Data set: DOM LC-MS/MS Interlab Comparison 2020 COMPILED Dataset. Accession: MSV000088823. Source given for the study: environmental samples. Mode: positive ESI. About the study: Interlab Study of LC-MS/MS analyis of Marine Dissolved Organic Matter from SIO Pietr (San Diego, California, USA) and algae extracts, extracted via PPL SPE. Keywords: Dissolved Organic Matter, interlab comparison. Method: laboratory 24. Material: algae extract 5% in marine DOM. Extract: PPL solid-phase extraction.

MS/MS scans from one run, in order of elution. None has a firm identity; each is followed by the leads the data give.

add_spectrum(id="S1", pepmass=221.1537, retentionTimeS=231, ions=[(203.1130,100),(221.1531,78,"C14H21O2+ (precursor)"),(161.0962,62,"C11H13O+ loss of C3H8O"),(193.1590,61,"C13H21O+ loss of CO"),(165.0912,52,"C10H13O2+ loss of C4H8"),(111.0806,42,"C7H11O+"),(57.0701,36,"C4H9+"),(175.1484,33,"C13H19+ loss of CH2O2"),(137.0961,31,"C9H13O+ loss of C5H8O"),(109.1012,25,"C8H13+")])
Interpretation: Likely formula C14H20O2 ([M+H]+, ion C14H21O2+).
Chance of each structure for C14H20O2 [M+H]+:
  0.06 2,6-Di-tert-butyl-1,4-benzoquinone, CC(C)(C)C1=CC(=O)C=C(C(C)(C)C)C1=O
  0.06 3,5-Di-tert-butyl-o-benzoquinone, CC(C)(C)C1=CC(=O)C(=O)C(C(C)(C)C)=C1
  0.88 not listed

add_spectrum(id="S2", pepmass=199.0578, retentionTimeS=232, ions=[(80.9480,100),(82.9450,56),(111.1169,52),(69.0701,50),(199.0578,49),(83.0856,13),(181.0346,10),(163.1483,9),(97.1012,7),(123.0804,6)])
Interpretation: Ion formula probably C7H12NaO5+. Some main peaks are unassigned, so the spectrum may be mixed.

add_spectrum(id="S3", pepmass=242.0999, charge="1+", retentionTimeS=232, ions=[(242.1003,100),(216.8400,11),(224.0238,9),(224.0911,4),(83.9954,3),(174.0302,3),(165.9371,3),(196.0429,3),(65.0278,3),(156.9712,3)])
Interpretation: Composition C9H17NNaO5+; not identified further. Another ion of the same compound would help confirm this.

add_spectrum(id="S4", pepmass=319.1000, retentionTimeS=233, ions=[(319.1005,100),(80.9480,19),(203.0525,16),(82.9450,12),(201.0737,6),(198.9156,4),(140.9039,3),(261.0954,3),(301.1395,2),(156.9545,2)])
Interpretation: Likely formula C11H20O9 ([M+Na]+, ion C11H20NaO9+).

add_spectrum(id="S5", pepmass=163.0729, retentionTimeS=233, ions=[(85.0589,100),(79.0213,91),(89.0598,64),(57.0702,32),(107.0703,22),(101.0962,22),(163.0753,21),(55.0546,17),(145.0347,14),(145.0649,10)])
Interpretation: Likely formula C10H10O2 ([M+H]+, ion C10H11O2+). Some main peaks are unassigned, so the spectrum may be mixed.

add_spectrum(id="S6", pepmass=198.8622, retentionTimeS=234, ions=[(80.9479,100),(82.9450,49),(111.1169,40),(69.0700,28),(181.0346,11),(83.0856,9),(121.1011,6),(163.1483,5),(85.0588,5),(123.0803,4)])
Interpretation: No annotation.

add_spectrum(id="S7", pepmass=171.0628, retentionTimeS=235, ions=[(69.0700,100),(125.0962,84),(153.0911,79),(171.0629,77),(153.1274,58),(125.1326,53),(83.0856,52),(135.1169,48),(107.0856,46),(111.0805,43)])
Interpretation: Likely formula C6H12O4 ([M+Na]+, ion C6H12NaO4+). Some main peaks are unassigned, so the spectrum may be mixed.

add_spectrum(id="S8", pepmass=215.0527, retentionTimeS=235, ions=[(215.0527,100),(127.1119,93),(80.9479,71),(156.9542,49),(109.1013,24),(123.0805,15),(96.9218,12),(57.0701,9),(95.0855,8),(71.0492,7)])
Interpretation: Ion formula probably C7H12NaO6+.

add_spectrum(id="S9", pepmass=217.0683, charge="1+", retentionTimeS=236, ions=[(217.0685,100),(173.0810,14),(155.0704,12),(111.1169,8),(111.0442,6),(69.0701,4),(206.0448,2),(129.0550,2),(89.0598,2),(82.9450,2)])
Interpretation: Ion formula probably C7H14NaO6+. Another ion of the same compound would help confirm this.

add_spectrum(id="S10", pepmass=161.0631, retentionTimeS=236, ions=[(161.0633,100,"C7H13O2S+ (precursor)"),(99.0442,53,"C5H7O2+ loss of C2H6S"),(101.0598,11,"C5H9O2+ loss of C2H4S"),(71.0492,10,"C4H7O+ loss of C3H6OS"),(133.0650,9),(129.0547,8),(87.0442,8,"C4H7O2+ loss of C3H6S"),(61.0109,7,"C2H5S+"),(119.0191,5),(133.0346,5)])
Interpretation: Ion formula probably C7H13O2S+. The call may need more than this one scan.

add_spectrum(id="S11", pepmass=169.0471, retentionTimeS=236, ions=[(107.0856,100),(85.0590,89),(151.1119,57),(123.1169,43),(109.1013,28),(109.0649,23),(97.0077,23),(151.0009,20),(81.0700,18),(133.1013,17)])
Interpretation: Ion formula probably C6H10NaO4+. Some main peaks are unassigned, so the spectrum may be mixed.

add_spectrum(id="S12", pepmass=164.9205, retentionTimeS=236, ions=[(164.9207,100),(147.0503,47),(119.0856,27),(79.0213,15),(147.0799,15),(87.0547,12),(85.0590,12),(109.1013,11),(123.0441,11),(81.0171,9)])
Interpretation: No confident match or formula.

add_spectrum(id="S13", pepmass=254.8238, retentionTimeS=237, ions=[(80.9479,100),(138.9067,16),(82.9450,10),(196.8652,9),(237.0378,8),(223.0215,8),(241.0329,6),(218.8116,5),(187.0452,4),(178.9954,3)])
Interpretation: Likely salt cluster ion: Cl4Na5+.

add_spectrum(id="S14", pepmass=223.0965, charge="1+", retentionTimeS=237, ions=[(149.0235,100,"C8H5O3+ loss of C4H10O"),(164.9207,75),(177.0547,34,"C10H9O3+ loss of C2H6O"),(223.0946,7,"C12H15O4+ (precursor)"),(173.0300,7),(145.0498,5,"C6H9O4+ loss of C6H6"),(161.0449,4),(204.8752,4),(103.0390,4,"C4H7O3+"),(219.8802,4)])
Interpretation: [M+H]+ of C12H14O4, probably Diethyl phthalate, CCOC(=O)c1ccccc1C(=O)OCC.
Chance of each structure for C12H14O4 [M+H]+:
  0.78 Diethyl phthalate, CCOC(=O)c1ccccc1C(=O)OCC
  0.22 not listed

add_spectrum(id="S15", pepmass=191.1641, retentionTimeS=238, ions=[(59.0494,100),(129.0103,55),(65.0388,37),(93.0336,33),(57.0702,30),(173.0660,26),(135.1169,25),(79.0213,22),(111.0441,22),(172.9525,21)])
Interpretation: Likely formula C10H22O3 ([M+H]+, ion C10H23O3+).
